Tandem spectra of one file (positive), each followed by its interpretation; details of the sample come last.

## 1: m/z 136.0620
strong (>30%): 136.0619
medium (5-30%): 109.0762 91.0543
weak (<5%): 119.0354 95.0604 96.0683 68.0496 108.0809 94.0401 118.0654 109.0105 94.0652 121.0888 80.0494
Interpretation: Composition C5H6N5+; not identified further. A better scan would help confirm this. Eluted at 336 s.

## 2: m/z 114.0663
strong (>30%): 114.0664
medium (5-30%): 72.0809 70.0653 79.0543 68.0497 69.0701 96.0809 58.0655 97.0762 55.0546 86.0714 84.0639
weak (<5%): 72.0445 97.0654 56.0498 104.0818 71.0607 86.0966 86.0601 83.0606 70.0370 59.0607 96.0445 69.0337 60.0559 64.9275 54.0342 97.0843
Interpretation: Ion C4H8N3O+, likely [M+H]+ of C4H7N3O; structure open. Eluted at 330 s.

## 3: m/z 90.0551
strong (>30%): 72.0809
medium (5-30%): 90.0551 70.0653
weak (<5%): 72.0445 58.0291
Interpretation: Composition C3H8NO2+; not identified further. Much of the strong signal is not assigned to this ion. Eluted at 327 s.

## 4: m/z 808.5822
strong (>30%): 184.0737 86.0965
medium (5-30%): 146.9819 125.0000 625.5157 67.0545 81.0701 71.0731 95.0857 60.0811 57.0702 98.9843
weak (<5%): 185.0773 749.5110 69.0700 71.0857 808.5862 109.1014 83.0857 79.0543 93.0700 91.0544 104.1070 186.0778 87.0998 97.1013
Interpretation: Tentative composition C44H84NNaO8P+. Likely class: Glycerophospholipids. Eluted at 333 s.
Assigned peaks: 808.5862: C44H84NNaO8P+ (precursor); 749.5110: C41H75NaO8P+; 146.9819: C2H5NaO4P+; 95.0857: C7H11+; 86.0965: C5H12N+; 81.0701: C6H9+; 71.0857: C5H11+; 69.0700: C5H9+; 67.0545: C5H7+; 60.0811: C3H10N+; 57.0702: C4H9+

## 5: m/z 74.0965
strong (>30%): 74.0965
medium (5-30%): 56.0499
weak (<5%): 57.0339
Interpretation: Composition C4H12N+; not identified further. Eluted at 325 s.

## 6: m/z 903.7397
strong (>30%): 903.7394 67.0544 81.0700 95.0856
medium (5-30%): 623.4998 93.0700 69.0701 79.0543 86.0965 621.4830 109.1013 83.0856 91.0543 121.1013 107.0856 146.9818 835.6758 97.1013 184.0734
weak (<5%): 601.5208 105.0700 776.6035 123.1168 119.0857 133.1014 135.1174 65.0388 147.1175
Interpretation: Neutral losses: C5H8 to 835.6758. Fragments with one fitting formula: 147.1175 C11H15+, 135.1174 C10H15+, 133.1014 C10H13+, 123.1168 C9H15+, 121.1013 C9H13+, 119.0857 C9H11+, 109.1013 C8H13+, 107.0856 C8H11+, 105.0700 C8H9+, 97.1013 C7H13+, 95.0856 C7H11+, 93.0700 C7H9+, 91.0543 C7H7+, 86.0965 C5H12N+, 83.0856 C6H11+, 81.0700 C6H9+, 79.0543 C6H7+, 69.0701 C5H9+, 67.0544 C5H7+, 65.0388 C5H5+. Often a marker: 91.0543 (benzyl or tropylium); isomers are possible. Eluted at 335 s.

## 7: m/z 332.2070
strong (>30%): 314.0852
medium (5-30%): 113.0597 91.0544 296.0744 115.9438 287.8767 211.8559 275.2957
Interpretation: Fragments with one fitting formula: 113.0597 C6H9O2+, 91.0544 C7H7+. Often a marker: 91.0544 (benzyl or tropylium); isomers are possible. Eluted at 334 s.

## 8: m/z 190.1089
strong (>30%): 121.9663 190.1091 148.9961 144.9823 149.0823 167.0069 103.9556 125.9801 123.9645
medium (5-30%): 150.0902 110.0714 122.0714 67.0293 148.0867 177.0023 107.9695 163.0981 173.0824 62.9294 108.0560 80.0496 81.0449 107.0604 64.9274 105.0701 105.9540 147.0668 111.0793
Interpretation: Composition C9H12N5+; not identified further. A better scan would help confirm this. Eluted at 324 s.

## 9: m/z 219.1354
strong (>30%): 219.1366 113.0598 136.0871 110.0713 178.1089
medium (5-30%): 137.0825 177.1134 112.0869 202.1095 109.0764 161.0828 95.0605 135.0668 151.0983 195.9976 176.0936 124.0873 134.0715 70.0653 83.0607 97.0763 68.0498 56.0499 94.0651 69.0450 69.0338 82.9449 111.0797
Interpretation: Tentative composition C10H15N6+. Eluted at 327 s.
Assigned peaks: 219.1366: C10H15N6+ (precursor); 202.1095: C10H12N5+; 178.1089: C8H12N5+; 176.0936: C8H10N5+; 161.0828: C8H9N4+; 151.0983: C7H11N4+; 137.0825: C6H9N4+; 136.0871: C7H10N3+; 135.0668: C6H7N4+; 134.0715: C7H8N3+; 124.0873: C6H10N3+; 112.0869: C5H10N3+; 110.0713: C5H8N3+; 109.0764: C6H9N2+; 97.0763: C5H9N2+; 95.0605: C5H7N2+; 94.0651: C6H8N+; 83.0607: C4H7N2+; 70.0653: C4H8N+; 69.0450: C3H5N2+; 68.0498: C4H6N+; 56.0499: C3H6N+

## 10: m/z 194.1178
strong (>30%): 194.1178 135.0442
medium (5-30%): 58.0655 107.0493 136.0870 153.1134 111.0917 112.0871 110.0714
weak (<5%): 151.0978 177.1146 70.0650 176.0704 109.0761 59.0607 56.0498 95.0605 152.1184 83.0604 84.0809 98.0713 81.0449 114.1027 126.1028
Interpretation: Ion C11H16NO2+, likely [M+H]+ of C11H15NO2; structure open. A better scan would help confirm this. Eluted at 334 s.
Chance of each structure for C11H15NO2 [M+H]+: Butyl 4-aminobenzoate, CCCCOC(=O)c1ccc(N)cc1: 0.07; pentyl pyridine-4-carboxylate, CCCCCOC(=O)c1ccncc1: 0.03; other: 0.90
Assigned peaks: 194.1178: C11H16NO2+ (precursor); 135.0442: C8H7O2+; 107.0493: C7H7O+; 58.0655: C3H8N+

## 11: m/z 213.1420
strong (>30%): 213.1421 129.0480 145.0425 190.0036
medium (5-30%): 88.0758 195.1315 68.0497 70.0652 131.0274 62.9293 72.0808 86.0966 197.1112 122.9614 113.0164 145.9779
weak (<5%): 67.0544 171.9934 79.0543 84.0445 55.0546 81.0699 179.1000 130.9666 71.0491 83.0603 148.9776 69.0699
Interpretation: Neutral losses: H2O to 195.1315. Fragments with one fitting formula: 86.0966 C5H12N+, 83.0603 C4H7N2+, 81.0699 C6H9+, 79.0543 C6H7+, 72.0808 C4H10N+, 70.0652 C4H8N+, 69.0699 C5H9+, 68.0497 C4H6N+, 67.0544 C5H7+, 55.0546 C4H7+. Often a marker: 86.0966 (leucine or isoleucine immonium), 70.0652 (proline immonium); isomers are possible. Eluted at 324 s.

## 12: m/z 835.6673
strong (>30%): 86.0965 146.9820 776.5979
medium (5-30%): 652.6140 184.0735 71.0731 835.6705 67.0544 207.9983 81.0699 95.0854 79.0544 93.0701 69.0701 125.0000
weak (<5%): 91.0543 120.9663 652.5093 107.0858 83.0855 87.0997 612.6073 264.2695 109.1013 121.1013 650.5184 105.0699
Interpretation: Ion C47H93N2NaO6P+, likely [M+Na]+ of C47H93N2O6P; structure open. Likely class: Sphingolipids. Eluted at 335 s.
Assigned peaks: 835.6705: C47H93N2NaO6P+ (precursor); 652.5093: C38H71NO5P+; 207.9983: C3H8NNaO6P+; 146.9820: C2H5NaO4P+; 107.0858: C8H11+; 95.0854: C7H11+; 93.0701: C7H9+; 91.0543: C7H7+; 86.0965: C5H12N+; 81.0699: C6H9+; 79.0544: C6H7+; 69.0701: C5H9+; 67.0544: C5H7+

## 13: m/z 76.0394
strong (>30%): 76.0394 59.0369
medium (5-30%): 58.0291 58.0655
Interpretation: Ion C2H6NO2+, likely [M+H]+ of C2H5NO2; structure open. Eluted at 327 s.
Chance of each structure for C2H5NO2 [M+H]+: aci-nitroethane, CC=[N+]([O-])O: 0.22; Acetohydroxamic acid, CC(=O)NO: 0.11; N-hydroxy-N-methylformamide, CN(O)C=O: 0.04; N-methoxymethanimine oxide, C=[N+]([O-])OC: 0.03; other: 0.60
Assigned peaks: 76.0394: C2H6NO2+ (precursor); 58.0291: C2H4NO+

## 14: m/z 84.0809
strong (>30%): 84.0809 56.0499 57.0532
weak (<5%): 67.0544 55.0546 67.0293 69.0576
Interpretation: Ion C5H10N+, likely [M+H]+ of C5H9N; structure open. Eluted at 329 s.
Assigned peaks: 84.0809: C5H10N+ (precursor); 67.0544: C5H7+; 56.0499: C3H6N+; 55.0546: C4H7+

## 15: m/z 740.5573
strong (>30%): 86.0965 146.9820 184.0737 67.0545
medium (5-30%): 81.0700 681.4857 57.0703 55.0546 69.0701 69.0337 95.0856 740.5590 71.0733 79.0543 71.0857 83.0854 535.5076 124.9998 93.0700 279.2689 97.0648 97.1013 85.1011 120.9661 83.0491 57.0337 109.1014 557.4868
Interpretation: Tentative composition C40H80NNaO7P+. Likely class: Glycerophospholipids. Eluted at 336 s.
Assigned peaks: 740.5590: C40H80NNaO7P+ (precursor); 681.4857: C37H71NaO7P+; 279.2689: C19H35O+; 146.9820: C2H5NaO4P+; 109.1014: C8H13+; 97.1013: C7H13+; 97.0648: C6H9O+; 95.0856: C7H11+; 93.0700: C7H9+; 86.0965: C5H12N+; 85.1011: C6H13+; 83.0854: C6H11+; 83.0491: C5H7O+; 81.0700: C6H9+; 79.0543: C6H7+; 71.0857: C5H11+; 69.0701: C5H9+; 69.0337: C4H5O+; 67.0545: C5H7+; 57.0703: C4H9+; 57.0337: C3H5O+; 55.0546: C4H7+

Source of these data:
Organism: Mus musculus
Mass spectrometer: Q Exactive
Treatment: Trypanosoma cruzi infection
Time: 12 days post infection
Method: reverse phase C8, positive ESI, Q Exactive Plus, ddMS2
Material: large intestine tissue
Setting: 7.5 cm from anus
Health: Chagas disease
Dataset: Mice GIMap Large-Intestine Positive
